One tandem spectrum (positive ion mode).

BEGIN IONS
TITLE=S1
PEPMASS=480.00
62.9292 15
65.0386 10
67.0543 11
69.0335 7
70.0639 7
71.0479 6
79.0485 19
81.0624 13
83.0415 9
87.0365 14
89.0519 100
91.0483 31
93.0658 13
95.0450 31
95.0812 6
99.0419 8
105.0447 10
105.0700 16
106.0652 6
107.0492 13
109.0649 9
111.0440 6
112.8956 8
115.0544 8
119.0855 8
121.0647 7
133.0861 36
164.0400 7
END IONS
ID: Reads as inorganic or metal-containing ion. A better scan would help confirm this. Eluted at 239 s.

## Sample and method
Study organism: Water
Material: river water passive sampler extract
Method: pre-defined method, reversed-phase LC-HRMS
